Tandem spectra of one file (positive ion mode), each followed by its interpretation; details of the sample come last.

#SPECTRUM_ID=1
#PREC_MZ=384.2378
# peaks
162.0759 [100] [C6H12NO4+], 121.1010 [66] [C9H13+], 130.0498 [53] [C5H8NO3+], 116.0703 [52] [C5H10NO2+], 216.1048 [40], 107.0857 [26] [C8H11+],
205.1586 [15] [C14H21O+], 187.1489 [14] [C14H19+], 144.0661 [13] [C6H10NO3+], 145.1013 [9] [C11H13+]
Interpretation: Likely formula C20H33NO6 ([M+H]+, ion C20H34NO6+). Likely class: Carboxylic acids and derivatives. Estimated probability 0.82.

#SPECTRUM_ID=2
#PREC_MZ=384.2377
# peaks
162.0760 [100] [C6H12NO4+], 121.1011 [60] [C9H13+], 116.0711 [42] [C5H10NO2+], 130.0499 [35] [C5H8NO3+], 187.1478 [25] [C14H19+], 216.0915 [23],
216.1162 [13], 205.1581 [12] [C14H21O+], 107.0852 [10] [C8H11+], 81.0701 [9] [C6H9+]
Interpretation: Likely formula C20H33NO6 ([M+H]+, ion C20H34NO6+). Likely class: Carboxylic acids and derivatives. Estimated probability 0.82.

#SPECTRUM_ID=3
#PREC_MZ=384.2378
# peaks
162.0760 [100] [C6H12NO4+], 121.1010 [56] [C9H13+], 116.0705 [48] [C5H10NO2+], 216.1088 [42], 130.0502 [41] [C5H8NO3+], 187.1488 [16] [C14H19+],
107.0858 [12] [C8H11+], 144.0655 [11] [C6H10NO3+], 93.0696 [10] [C7H9+], 205.1585 [9] [C14H21O+]
Interpretation: Likely formula C20H33NO6 ([M+H]+, ion C20H34NO6+). Likely class: Carboxylic acids and derivatives. Estimated probability 0.83.

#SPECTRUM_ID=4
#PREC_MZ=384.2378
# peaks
84.0444 [100] [C4H6NO+], 79.0542 [57] [C6H7+], 116.0706 [43] [C5H10NO2+], 93.0701 [33] [C7H9+], 56.0499 [20] [C3H6N+], 67.0544 [14] [C5H7+],
365.3855 [12], 130.0499 [12] [C5H8NO3+], 131.0858 [12] [C10H11+]
Interpretation: Likely formula C20H33NO6 ([M+H]+, ion C20H34NO6+). Likely class: Carboxylic acids and derivatives. Estimated probability 0.80.

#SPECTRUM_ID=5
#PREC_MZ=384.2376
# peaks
162.0758 [100] [C6H12NO4+], 116.0705 [97] [C5H10NO2+], 121.1007 [88] [C9H13+], 216.1116 [84], 130.0497 [28] [C5H8NO3+], 107.0850 [22] [C8H11+],
304.2565 [22], 317.1765 [19], 67.0539 [18] [C5H7+], 187.1473 [16] [C14H19+]
Interpretation: Likely formula C20H33NO6 ([M+H]+, ion C20H34NO6+). Estimated probability 0.81.

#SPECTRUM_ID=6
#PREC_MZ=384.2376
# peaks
116.0705 [100] [C5H10NO2+], 84.0441 [98] [C4H6NO+], 121.1013 [39] [C9H13+], 221.0754 [35], 130.0497 [30] [C5H8NO3+], 79.0541 [27] [C6H7+],
227.1430 [25], 93.0703 [22] [C7H9+]
Interpretation: Likely formula C20H33NO6 ([M+H]+, ion C20H34NO6+). Estimated probability 0.77.

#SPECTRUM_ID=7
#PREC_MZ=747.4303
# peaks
85.0284 [100] [C4H5O2+], 71.0492 [90] [C4H7O+], 183.1164 [34] [C14H15+], 201.1274 [31] [C14H17O+], 69.0336 [30] [C4H5O+], 105.0698 [29] [C8H9+],
159.1167 [27] [C12H15+], 119.0857 [26] [C9H11+], 131.0852 [23] [C10H11+], 57.0338 [20] [C3H5O+]
Interpretation: Best ion formula, uncertain: C41H63O12+. Estimated probability 0.82.

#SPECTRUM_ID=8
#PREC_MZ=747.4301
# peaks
85.0285 [100] [C4H5O2+], 201.1274 [77] [C14H17O+], 71.0492 [43] [C4H7O+], 129.0549 [41] [C6H9O3+], 247.1319 [37] [C15H19O3+], 261.1474 [34],
405.3145 [26] [C29H41O+], 189.1631 [24] [C14H21+], 659.4178 [21], 159.1166 [16] [C12H15+]
Interpretation: Likely formula C41H62O12 ([M+H]+, ion C41H63O12+). Estimated probability 0.75.

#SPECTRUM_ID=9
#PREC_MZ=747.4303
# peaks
85.0284 [100] [C4H5O2+], 71.0491 [69] [C4H7O+], 201.1270 [44] [C14H17O+], 183.1159 [12] [C14H15+], 189.1631 [10] [C14H21+], 159.1163 [10] [C12H15+],
129.0546 [10] [C6H9O3+], 81.0697 [10] [C6H9+], 69.0335 [9] [C4H5O+], 261.1490 [9] [C16H21O3+]
Interpretation: Likely formula C41H62O12 ([M+H]+, ion C41H63O12+). Estimated probability 0.76.

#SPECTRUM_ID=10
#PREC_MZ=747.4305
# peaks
85.0285 [100] [C4H5O2+], 71.0491 [45] [C4H7O+], 129.0543 [35] [C6H9O3+], 201.1274 [24] [C14H17O+], 247.1328 [19] [C15H19O3+], 451.3214 [18] [C30H43O3+],
97.0285 [11] [C5H5O2+], 405.3143 [10] [C29H41O+], 189.1650 [10], 173.1324 [10] [C13H17+]
Interpretation: Likely formula C41H62O12 ([M+H]+, ion C41H63O12+). Estimated probability 0.74.

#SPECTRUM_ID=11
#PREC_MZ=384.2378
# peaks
162.0757 [100] [C6H12NO4+], 196.1695 [79] [C12H22NO+], 130.0499 [44] [C5H8NO3+], 116.0708 [43] [C5H10NO2+], 121.1009 [34] [C9H13+], 145.1007 [25] [C11H13+],
79.0543 [25] [C6H7+], 59.0095 [22], 107.0855 [22] [C8H11+], 106.9737 [21]
Interpretation: Likely formula C20H33NO6 ([M+H]+, ion C20H34NO6+). This scan alone may not settle the call. Estimated probability 0.76.

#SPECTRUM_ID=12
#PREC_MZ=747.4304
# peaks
85.0283 [100] [C4H5O2+], 129.0543 [51] [C6H9O3+], 71.0491 [49] [C4H7O+], 187.1468 [17], 201.1636 [16] [C15H21+], 304.2407 [16] [C20H32O2+•],
201.1279 [13] [C14H17O+], 405.3103 [13], 95.0861 [13] [C7H11+], 274.3361 [12]
Interpretation: Likely formula C41H62O12 ([M+H]+, ion C41H63O12+). This scan alone may not settle the call. Estimated probability 0.72.

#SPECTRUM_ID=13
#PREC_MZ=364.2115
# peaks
230.1534 [100] [C15H20NO+], 272.1651 [90] [C17H22NO2+ (C3H8O3 lost)], 85.0649 [69] [C5H9O+], 232.1331 [57] [C14H18NO2+], 258.1477 [54], 201.1271 [52] [C14H17O+],
244.1685 [48], 212.1430 [45] [C15H18N+], 187.1118 [41] [C13H15O+], 262.1799 [28] [C16H24NO2+]
Interpretation: Likely formula C20H29NO5 ([M+H]+, ion C20H30NO5+). Estimated probability 0.80.

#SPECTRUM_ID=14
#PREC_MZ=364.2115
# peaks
214.1223 [100] [C14H16NO+], 85.0647 [100] [C5H9O+], 187.1118 [36] [C13H15O+], 200.1197 [34] [C14H16O+•], 188.1073 [32] [C12H14NO+], 159.1165 [32] [C12H15+],
131.0852 [31] [C10H11+], 242.1173 [29], 197.1193 [29] [C14H15N+•], 202.1580 [27]
Interpretation: Likely formula C20H29NO5 ([M+H]+, ion C20H30NO5+). This scan alone may not settle the call. Estimated probability 0.77.

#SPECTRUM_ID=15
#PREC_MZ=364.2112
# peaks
85.0648 [100] [C5H9O+], 214.1218 [98] [C14H16NO+], 55.0543 [57] [C4H7+], 200.1198 [56] [C14H16O+•], 161.0833 [51] [C10H11NO+•]
Interpretation: Best ion formula, uncertain: C20H30NO5+. Estimated probability 0.51.

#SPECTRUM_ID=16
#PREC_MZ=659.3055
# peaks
347.2003 [100] [C24H27O2+], 329.1896 [66] [C24H25O+], 319.2054 [23] [C23H27O+], 227.1068 [9] [C15H15O2+], 469.2212 [8] [C27H33O7+], 139.0755 [7] [C8H11O2+],
225.0912 [7] [C15H13O2+], 121.1010 [6] [C9H13+], 425.2340 [5], 69.0335 [5] [C4H5O+]
Interpretation: Likely formula C35H46O12 ([M+H]+, ion C35H47O12+). Estimated probability 0.84.
Chance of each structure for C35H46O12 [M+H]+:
  CC(=O)OC1C(=O)C2=C(C(=O)CC3C2(C)CCC(OC(=O)CC(=O)O)C3(C)C)C2(C)C(=O)CC(C(C)CC(=O)CC(C)C(=O)O)C12C: 34%
  other: 66%

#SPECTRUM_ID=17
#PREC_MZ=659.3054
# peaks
347.2002 [100] [C24H27O2+], 329.1896 [62] [C24H25O+], 319.2056 [23] [C23H27O+], 469.2228 [10] [C27H33O7+], 227.1057 [9] [C15H15O2+], 139.0753 [8] [C8H11O2+],
225.0911 [6] [C15H13O2+], 425.2296 [6], 349.1972 [6], 305.1889 [5]
Interpretation: Likely formula C35H46O12 ([M+H]+, ion C35H47O12+). Estimated probability 0.85.
Chance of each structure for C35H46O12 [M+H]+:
  CC(=O)OC1C(=O)C2=C(C(=O)CC3C2(C)CCC(OC(=O)CC(=O)O)C3(C)C)C2(C)C(=O)CC(C(C)CC(=O)CC(C)C(=O)O)C12C: 34%
  other: 66%

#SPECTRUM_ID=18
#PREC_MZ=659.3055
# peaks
347.2002 [100] [C24H27O2+], 329.1897 [76] [C24H25O+], 227.1064 [32] [C15H15O2+], 319.2059 [29] [C23H27O+], 69.0335 [23] [C4H5O+], 314.1658 [20] [C23H22O+•],
121.1009 [19] [C9H13+], 119.0854 [19] [C9H11+], 286.1706 [14], 305.1895 [14] [C22H25O+]
Interpretation: Likely formula C35H46O12 ([M+H]+, ion C35H47O12+). Estimated probability 0.73.
Chance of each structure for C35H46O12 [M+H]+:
  CC(=O)OC1C(=O)C2=C(C(=O)CC3C2(C)CCC(OC(=O)CC(=O)O)C3(C)C)C2(C)C(=O)CC(C(C)CC(=O)CC(C)C(=O)O)C12C: 26%
  other: 74%

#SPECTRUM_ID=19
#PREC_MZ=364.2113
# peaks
230.1534 [100] [C15H20NO+], 85.0648 [62] [C5H9O+], 272.1640 [60] [C17H22NO2+ (C3H8O3 lost)], 187.1122 [43] [C13H15O+], 212.1425 [43] [C15H18N+], 201.1279 [43] [C14H17O+],
200.1192 [40] [C14H16O+•], 258.1495 [40] [C16H20NO2+], 215.1447 [39], 244.1696 [36] [C16H22NO+]
Interpretation: Likely formula C20H29NO5 ([M+H]+, ion C20H30NO5+). Estimated probability 0.82.

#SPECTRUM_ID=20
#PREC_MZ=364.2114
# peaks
214.1226 [100] [C14H16NO+], 200.1208 [93], 85.0646 [78] [C5H9O+], 187.1112 [77] [C13H15O+], 131.0858 [58] [C10H11+], 186.1042 [48] [C13H14O+•],
202.1597 [48] [C14H20N+], 212.1432 [48] [C15H18N+], 170.1091 [46] [C13H14+•], 157.1012 [46] [C12H13+]
Interpretation: Likely formula C20H29NO5 ([M+H]+, ion C20H30NO5+). This scan alone may not settle the call. Estimated probability 0.77.

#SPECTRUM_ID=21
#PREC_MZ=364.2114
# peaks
230.1539 [100] [C15H20NO+], 272.1644 [72] [C17H22NO2+ (C3H8O3 lost)], 85.0649 [64] [C5H9O+], 201.1276 [64] [C14H17O+], 212.1424 [61] [C15H18N+], 262.1791 [54],
244.1694 [54] [C16H22NO+], 215.1448 [51], 200.1199 [49] [C14H16O+•], 185.1322 [46] [C14H17+]
Interpretation: Likely formula C20H29NO5 ([M+H]+, ion C20H30NO5+). Estimated probability 0.82.

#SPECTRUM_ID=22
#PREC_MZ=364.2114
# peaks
85.0648 [100] [C5H9O+], 200.1195 [96] [C14H16O+•], 214.1224 [83] [C14H16NO+], 187.1120 [71] [C13H15O+], 182.0963 [67] [C13H12N+], 157.1007 [62] [C12H13+],
202.1586 [39] [C14H20N+], 185.0958 [39] [C13H13O+], 159.1166 [35] [C12H15+], 131.0853 [34] [C10H11+]
Interpretation: Likely formula C20H29NO5 ([M+H]+, ion C20H30NO5+). This scan alone may not settle the call. Estimated probability 0.77.

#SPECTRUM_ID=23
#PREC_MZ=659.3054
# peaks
347.2005 [100] [C24H27O2+], 329.1897 [58] [C24H25O+], 349.1984 [27], 319.2051 [25] [C23H27O+], 351.2126 [10], 331.1891 [9],
227.1051 [6], 119.0851 [6] [C9H11+], 139.0744 [5] [C8H11O2+], 304.2379 [5]
Interpretation: Likely formula C35H46O12 ([M+H]+, ion C35H47O12+). Estimated probability 0.85.
Chance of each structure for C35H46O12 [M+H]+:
  CC(=O)OC1C(=O)C2=C(C(=O)CC3C2(C)CCC(OC(=O)CC(=O)O)C3(C)C)C2(C)C(=O)CC(C(C)CC(=O)CC(C)C(=O)O)C12C: 34%
  other: 66%

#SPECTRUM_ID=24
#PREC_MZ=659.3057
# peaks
329.1900 [100] [C24H25O+], 347.1994 [89], 225.0909 [18] [C15H13O2+], 305.1893 [16] [C22H25O+], 69.0334 [15] [C4H5O+], 221.0816 [14] [C12H13O4+],
227.1044 [14], 119.0855 [12] [C9H11+], 541.2275 [12] [C26H37O12+], 215.8996 [11]
Interpretation: Likely formula C35H46O12 ([M+H]+, ion C35H47O12+). Estimated probability 0.83.
Chance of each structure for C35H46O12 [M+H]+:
  CC(=O)OC1C(=O)C2=C(C(=O)CC3C2(C)CCC(OC(=O)CC(=O)O)C3(C)C)C2(C)C(=O)CC(C(C)CC(=O)CC(C)C(=O)O)C12C: 34%
  other: 66%

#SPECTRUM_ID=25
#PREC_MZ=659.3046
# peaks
347.2003 [100] [C24H27O2+], 329.1890 [60] [C24H25O+], 319.2050 [22] [C23H27O+], 349.1978 [20], 469.2211 [10] [C27H33O7+], 304.2619 [9],
331.1862 [7], 139.0760 [5] [C8H11O2+], 451.2075 [4], 225.0906 [4] [C15H13O2+]
Interpretation: Likely formula C35H46O12 ([M+H]+, ion C35H47O12+). Estimated probability 0.86.
Chance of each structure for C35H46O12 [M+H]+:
  CC(=O)OC1C(=O)C2=C(C(=O)CC3C2(C)CCC(OC(=O)CC(=O)O)C3(C)C)C2(C)C(=O)CC(C(C)CC(=O)CC(C)C(=O)O)C12C: 34%
  other: 66%

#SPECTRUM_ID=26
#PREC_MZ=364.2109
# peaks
200.1190 [100] [C14H16O+•], 221.0803 [88] [C12H13O4+], 131.0855 [84] [C10H11+], 214.1230 [76] [C14H16NO+], 115.0220 [73], 159.1170 [73] [C12H15+],
127.9916 [66], 65.9837 [64]
Interpretation: The ion is C20H30NO5+. This scan alone may not settle the call. Estimated probability 0.97.

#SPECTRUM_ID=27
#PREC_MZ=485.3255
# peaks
119.0854 [100] [C9H11+], 107.0853 [89] [C8H11+], 145.1006 [66] [C11H13+], 93.0698 [63] [C7H9+], 131.0851 [62] [C10H11+], 133.1011 [61] [C10H13+],
105.0695 [39] [C8H9+], 95.0852 [38] [C7H11+], 173.1326 [30] [C13H17+], 55.0546 [29] [C4H7+]
Interpretation: Best ion formula, uncertain: C30H45O5+. Estimated probability 0.88.

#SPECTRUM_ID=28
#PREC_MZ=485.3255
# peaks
187.1479 [100] [C14H19+], 121.1011 [50] [C9H13+], 135.1164 [41] [C10H15+], 95.0856 [39] [C7H11+], 189.1635 [38] [C14H21+], 119.0852 [37] [C9H11+],
173.1323 [37] [C13H17+], 163.1478 [37] [C12H19+], 185.1319 [33] [C14H17+], 107.0858 [31] [C8H11+]
Interpretation: Best ion formula, uncertain: C30H45O5+. Estimated probability 0.83.

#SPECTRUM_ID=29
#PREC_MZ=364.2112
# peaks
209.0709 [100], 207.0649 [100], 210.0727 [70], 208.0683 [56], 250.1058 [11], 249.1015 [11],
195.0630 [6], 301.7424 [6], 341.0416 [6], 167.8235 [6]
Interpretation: The ion is C20H30NO5+. This scan alone may not settle the call. Some main peaks are unassigned, so the spectrum may be mixed.

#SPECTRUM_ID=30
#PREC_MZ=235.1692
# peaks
235.1692 [100] [C15H23O2+ (precursor)], 139.0753 [89] [C8H11O2+ (C7H12 lost)], 189.1635 [64] [C14H21+ (CH2O2 lost)], 151.0752 [32] [C9H11O2+ (C6H12 lost)], 133.1012 [24] [C10H13+], 93.0697 [16] [C7H9+],
217.1597 [15], 69.0699 [14] [C5H9+], 207.0652 [13], 179.1064 [13] [C11H15O2+ (C4H8 lost)]
Interpretation: Likely formula C15H22O2 ([M+H]+, ion C15H23O2+). Estimated probability 0.73.
